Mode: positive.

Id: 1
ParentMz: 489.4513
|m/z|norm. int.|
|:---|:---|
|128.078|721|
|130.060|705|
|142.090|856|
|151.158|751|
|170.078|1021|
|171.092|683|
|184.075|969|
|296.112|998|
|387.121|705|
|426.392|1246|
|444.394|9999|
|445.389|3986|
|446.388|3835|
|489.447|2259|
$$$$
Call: Losses from the precursor: C2H7N to 444.394. It comes off at 1115 s.

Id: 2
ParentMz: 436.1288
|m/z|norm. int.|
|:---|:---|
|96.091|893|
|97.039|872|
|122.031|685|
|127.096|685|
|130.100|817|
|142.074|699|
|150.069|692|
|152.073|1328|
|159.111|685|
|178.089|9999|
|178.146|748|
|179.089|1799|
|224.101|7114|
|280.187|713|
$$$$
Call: Unknown. It comes off at 957 s.

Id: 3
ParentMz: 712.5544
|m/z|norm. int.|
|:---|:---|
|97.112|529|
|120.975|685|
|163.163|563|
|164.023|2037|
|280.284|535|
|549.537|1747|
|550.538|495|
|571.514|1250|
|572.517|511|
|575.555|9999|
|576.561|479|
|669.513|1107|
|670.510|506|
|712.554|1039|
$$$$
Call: Formula candidates: C44H74NO6+, score 0.18. It comes off at 1130 s.

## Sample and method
Study organism: Colostethus panamansis
Mass spectrometer: maXis
This injection: setting: dorsal skin; extract: ethyl acetate; medium: R2A broth
Data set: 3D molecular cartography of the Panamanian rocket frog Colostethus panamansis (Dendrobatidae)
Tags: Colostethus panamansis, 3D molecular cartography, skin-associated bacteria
